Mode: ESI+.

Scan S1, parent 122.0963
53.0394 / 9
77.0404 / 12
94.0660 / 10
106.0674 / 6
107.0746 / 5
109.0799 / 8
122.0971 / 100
Mass differences fit C2H4 to 94.0660. Assigned ions: 94.0660 C6H8N+, 53.0394 C4H5+. Composition C8H12N+; not identified further. Eluted at 20.3 min.

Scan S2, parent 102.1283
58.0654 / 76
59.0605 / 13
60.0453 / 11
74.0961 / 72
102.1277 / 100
Mass differences fit C2H4 to 74.0961. Assigned ions: 74.0961 C4H12N+, 58.0654 C3H8N+. Tentatively Triethylamine, CCN(CC)CC (C6H15N, [M+H]+). Class: Organonitrogen compounds. Eluted at 20.4 min.
Candidates for C6H15N [M+H]+, with the chance of each: Triethylamine, CCN(CC)CC 0.55; hexylamine, CCCCCCN 0.03; not listed 0.42

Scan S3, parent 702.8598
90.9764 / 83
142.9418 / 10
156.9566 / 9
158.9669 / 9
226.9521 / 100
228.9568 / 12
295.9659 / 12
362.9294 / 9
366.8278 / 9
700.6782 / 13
Probably not a sample metabolite as such: salt cluster ion, C7H14O21P2Na9+. A better scan would help confirm this. Eluted at 20.3 min.

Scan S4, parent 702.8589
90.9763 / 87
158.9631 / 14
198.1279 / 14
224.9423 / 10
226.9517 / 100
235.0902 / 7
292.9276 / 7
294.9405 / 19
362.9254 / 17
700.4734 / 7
Probably not a sample metabolite as such: salt cluster ion, C7H14O21P2Na9+. A better scan would help confirm this. Eluted at 20.5 min.

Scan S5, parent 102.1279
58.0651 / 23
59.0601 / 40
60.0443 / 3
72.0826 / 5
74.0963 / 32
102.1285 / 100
Mass differences fit C2H4 to 74.0963. Fragments: 74.0963 C4H12N+, 58.0651 C3H8N+. Ion C6H16N+, likely [M+H]+ of C6H15N; structure open. Class: Organonitrogen compounds. Eluted at 20.4 min.
Candidates for C6H15N [M+H]+, with the chance of each: Triethylamine, CCN(CC)CC 0.53; hexylamine, CCCCCCN 0.03; not listed 0.44

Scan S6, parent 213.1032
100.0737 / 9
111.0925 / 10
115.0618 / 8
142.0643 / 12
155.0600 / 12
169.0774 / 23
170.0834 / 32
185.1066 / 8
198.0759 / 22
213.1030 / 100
Tentatively Harmine, COc1ccc2c(c1)[nH]c1c(C)nccc12 (C13H12N2O, [M+H]+). A better scan would help confirm this. Eluted at 20.3 min.
Candidates for C13H12N2O [M+H]+, with the chance of each: Harmine, COc1ccc2c(c1)[nH]c1c(C)nccc12 0.63; not listed 0.37

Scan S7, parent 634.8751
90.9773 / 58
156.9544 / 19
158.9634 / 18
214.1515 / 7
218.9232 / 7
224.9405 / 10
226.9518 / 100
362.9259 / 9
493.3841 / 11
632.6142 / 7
Reads as inorganic or metal-containing ion. Eluted at 20.3 min.

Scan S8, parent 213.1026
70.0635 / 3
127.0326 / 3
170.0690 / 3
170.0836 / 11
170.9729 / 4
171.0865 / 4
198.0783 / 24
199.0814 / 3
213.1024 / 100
Likely Harmine, COc1ccc2c(c1)[nH]c1c(C)nccc12 (C13H12N2O, [M+H]+). Class: Harmala alkaloids. A better scan would help confirm this. Eluted at 20.4 min.
Candidates for C13H12N2O [M+H]+, with the chance of each: Harmine, COc1ccc2c(c1)[nH]c1c(C)nccc12 0.82; not listed 0.18

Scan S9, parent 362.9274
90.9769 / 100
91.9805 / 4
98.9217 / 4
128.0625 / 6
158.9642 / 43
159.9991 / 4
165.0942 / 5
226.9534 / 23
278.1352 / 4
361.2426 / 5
Reads as inorganic or metal-containing ion. Eluted at 20.4 min.

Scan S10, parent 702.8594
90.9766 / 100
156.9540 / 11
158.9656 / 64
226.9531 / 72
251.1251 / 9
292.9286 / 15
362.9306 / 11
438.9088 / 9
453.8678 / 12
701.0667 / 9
Probably not a sample metabolite as such: salt cluster ion, C7H14O21P2Na9+. A better scan would help confirm this. Eluted at 20.3 min.

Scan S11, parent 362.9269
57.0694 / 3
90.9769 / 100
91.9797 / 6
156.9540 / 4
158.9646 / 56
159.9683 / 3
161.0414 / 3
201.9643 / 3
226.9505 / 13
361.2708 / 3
Probably not a sample metabolite as such: salt cluster ion, C5H5O10Na6+. Eluted at 20.4 min.

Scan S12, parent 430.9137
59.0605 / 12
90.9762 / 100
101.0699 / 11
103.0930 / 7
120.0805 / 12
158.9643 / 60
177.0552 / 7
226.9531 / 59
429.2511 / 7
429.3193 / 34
Reads as inorganic or metal-containing ion. Eluted at 20.4 min.

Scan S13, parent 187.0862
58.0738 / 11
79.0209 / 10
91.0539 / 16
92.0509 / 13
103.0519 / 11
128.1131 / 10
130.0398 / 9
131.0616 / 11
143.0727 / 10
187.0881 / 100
Composition C11H11N2O+; not identified further. A better scan would help confirm this. Eluted at 20.4 min.

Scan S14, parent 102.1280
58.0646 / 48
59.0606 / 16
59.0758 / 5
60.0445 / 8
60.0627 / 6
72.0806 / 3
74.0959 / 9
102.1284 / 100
Mass differences fit C2H4 to 74.0959. Fragments: 74.0959 C4H12N+, 72.0806 C4H10N+, 58.0646 C3H8N+. Ion C6H16N+, likely [M+H]+ of C6H15N; structure open. Class: Organonitrogen compounds. Eluted at 20.4 min.
Candidates for C6H15N [M+H]+, with the chance of each: Triethylamine, CCN(CC)CC 0.48; not listed 0.52

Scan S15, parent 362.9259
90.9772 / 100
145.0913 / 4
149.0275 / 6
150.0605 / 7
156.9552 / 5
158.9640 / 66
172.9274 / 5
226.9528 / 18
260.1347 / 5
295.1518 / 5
Probably not a sample metabolite as such: salt cluster ion, C5H5O10Na6+. Eluted at 20.4 min.

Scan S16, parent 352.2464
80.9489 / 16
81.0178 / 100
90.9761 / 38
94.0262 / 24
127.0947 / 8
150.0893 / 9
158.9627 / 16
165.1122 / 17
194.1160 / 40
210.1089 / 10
Ion formula probably C18H35NNaO4+. A better scan would help confirm this. Eluted at 20.5 min.
Candidates for C18H35NO4 [M+Na]+, with the chance of each: CCCCCCCCC1OOC(CCCCCCCC(N)=O)O1 (in silico) 0.11; not listed 0.89

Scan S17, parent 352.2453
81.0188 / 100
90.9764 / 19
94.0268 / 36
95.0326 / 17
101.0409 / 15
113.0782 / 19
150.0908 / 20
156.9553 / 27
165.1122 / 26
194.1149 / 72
Peaks explained: 194.1149 C9H17NNaO2+, 81.0188 CH5O4+. Ion C18H35NNaO4+, likely [M+Na]+ of C18H35NO4; structure open. Eluted at 20.5 min.
Candidates for C18H35NO4 [M+Na]+, with the chance of each: CCCCCCCCC1OOC(CCCCCCCC(N)=O)O1 (in silico) 0.19; not listed 0.81

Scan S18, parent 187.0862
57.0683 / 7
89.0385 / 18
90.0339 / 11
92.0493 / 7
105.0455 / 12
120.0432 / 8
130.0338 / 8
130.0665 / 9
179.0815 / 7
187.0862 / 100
Peaks explained: 105.0455 C6H5N2+, 92.0493 C6H6N+, 90.0339 C6H4N+, 89.0385 C7H5+. Ion C11H11N2O+, likely [M+H]+ of C11H10N2O; structure open. Eluted at 20.4 min.

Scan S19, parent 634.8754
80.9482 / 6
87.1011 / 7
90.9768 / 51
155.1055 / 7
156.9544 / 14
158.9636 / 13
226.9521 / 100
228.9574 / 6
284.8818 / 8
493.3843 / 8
Reads as inorganic or metal-containing ion. A better scan would help confirm this. Eluted at 20.5 min.

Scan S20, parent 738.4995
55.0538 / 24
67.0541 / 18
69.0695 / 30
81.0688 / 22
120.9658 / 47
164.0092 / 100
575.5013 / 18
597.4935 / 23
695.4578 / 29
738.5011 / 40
Low-mass fragments fit 69.0695 C5H9+, 67.0541 C5H7+, 55.0538 C4H7+. Eluted at 20.3 min.

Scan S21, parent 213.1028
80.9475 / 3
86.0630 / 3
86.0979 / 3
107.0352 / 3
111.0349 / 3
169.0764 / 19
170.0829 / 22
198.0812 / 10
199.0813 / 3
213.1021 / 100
Composition C13H13N2O+; not identified further. A better scan would help confirm this. Eluted at 20.3 min.

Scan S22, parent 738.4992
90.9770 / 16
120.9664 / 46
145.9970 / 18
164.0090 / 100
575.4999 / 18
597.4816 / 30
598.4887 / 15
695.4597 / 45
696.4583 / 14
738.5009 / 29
Mass differences fit C2H8NO4P to 597.4816. Eluted at 20.3 min.

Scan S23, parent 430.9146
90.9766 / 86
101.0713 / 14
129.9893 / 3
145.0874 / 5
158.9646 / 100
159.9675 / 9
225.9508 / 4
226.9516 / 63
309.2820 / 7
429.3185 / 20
Probably not a sample metabolite as such: salt cluster ion, C6H6O12Na7+. Eluted at 20.4 min.

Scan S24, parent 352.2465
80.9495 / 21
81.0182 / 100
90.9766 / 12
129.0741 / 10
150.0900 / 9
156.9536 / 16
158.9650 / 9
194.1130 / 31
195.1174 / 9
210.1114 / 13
Ion formula probably C18H35NNaO4+. A better scan would help confirm this. Eluted at 20.5 min.

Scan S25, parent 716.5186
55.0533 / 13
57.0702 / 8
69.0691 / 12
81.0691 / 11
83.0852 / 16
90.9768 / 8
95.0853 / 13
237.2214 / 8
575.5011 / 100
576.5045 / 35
Mass differences fit C2H8NO4P to 575.5011. Low-mass fragments fit 95.0853 C7H11+, 83.0852 C6H11+, 57.0702 C4H9+. Eluted at 20.5 min.

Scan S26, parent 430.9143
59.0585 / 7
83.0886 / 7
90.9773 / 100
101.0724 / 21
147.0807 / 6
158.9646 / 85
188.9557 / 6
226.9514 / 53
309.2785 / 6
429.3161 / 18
Probably not a sample metabolite as such: salt cluster ion, C6H6O12Na7+. Eluted at 20.4 min.

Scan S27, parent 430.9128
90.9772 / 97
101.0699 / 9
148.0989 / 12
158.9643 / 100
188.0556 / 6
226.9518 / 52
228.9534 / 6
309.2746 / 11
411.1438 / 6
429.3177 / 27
Reads as inorganic or metal-containing ion. Eluted at 20.4 min.

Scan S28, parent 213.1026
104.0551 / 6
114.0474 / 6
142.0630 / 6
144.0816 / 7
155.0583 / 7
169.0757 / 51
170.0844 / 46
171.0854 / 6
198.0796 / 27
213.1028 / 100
Ion C13H13N2O+, likely [M+H]+ of C13H12N2O; structure open. A better scan would help confirm this. Eluted at 20.3 min.
Candidates for C13H12N2O [M+H]+, with the chance of each: Harmine, COc1ccc2c(c1)[nH]c1c(C)nccc12 0.39; 6-Methoxyharman, COc1ccc2[nH]c3c(C)nccc3c2c1 0.14; 7-methoxy-1-methyl-2H-pyrido[3,4-b]indole, COc1ccc2c3cc[nH]c(C)c-3nc2c1 0.06; not listed 0.41

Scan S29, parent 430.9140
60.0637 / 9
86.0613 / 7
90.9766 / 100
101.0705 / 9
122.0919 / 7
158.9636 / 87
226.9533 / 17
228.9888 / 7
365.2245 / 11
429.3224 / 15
Probably not a sample metabolite as such: salt cluster ion, C6H6O12Na7+. Eluted at 20.3 min.

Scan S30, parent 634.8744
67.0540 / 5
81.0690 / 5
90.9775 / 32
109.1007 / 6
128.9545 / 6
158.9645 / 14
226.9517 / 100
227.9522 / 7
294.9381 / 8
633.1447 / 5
Reads as inorganic or metal-containing ion. Eluted at 20.5 min.

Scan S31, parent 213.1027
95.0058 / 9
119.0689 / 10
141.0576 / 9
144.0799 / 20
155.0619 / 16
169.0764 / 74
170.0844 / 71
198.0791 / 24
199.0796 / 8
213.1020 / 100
Ion C13H13N2O+, likely [M+H]+ of C13H12N2O; structure open. A better scan would help confirm this. Eluted at 20.4 min.
Candidates for C13H12N2O [M+H]+, with the chance of each: Harmine, COc1ccc2c(c1)[nH]c1c(C)nccc12 0.30; 6-Methoxyharman, COc1ccc2[nH]c3c(C)nccc3c2c1 0.03; not listed 0.67

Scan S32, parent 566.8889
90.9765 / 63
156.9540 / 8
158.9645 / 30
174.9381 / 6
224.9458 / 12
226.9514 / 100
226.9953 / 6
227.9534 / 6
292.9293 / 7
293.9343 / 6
Reads as inorganic or metal-containing ion. Eluted at 20.4 min.

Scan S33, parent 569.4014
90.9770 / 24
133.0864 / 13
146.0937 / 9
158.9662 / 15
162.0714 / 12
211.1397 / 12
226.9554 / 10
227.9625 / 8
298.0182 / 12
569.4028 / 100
Low-mass fragments fit 133.0864 C6H13O3+. Often a marker: 133.0864 (polyethylene glycol unit); isomers are possible. Eluted at 20.4 min.

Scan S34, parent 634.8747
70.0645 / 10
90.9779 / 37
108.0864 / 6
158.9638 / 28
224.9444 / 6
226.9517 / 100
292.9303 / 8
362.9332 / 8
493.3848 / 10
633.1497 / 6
Reads as inorganic or metal-containing ion. Eluted at 20.4 min.

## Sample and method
Organism: Pseudomonas aeruginosa
MS platform: timsTOF Pro
Preparation in this study: Cell pellets extracted in methanol with internal standards, dried, resuspended in 50% acetonitrile with 0.1% formic acid; reversed-phase C18 UHPLC on a Bruker timsTOF Pro, ESI positive.
Time: grown to OD600 about 2
Extract: methanol
Medium: LB medium
Method: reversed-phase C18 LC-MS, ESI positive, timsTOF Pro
Material: bacterial cell pellet
Strain: isolate CH2682
Project: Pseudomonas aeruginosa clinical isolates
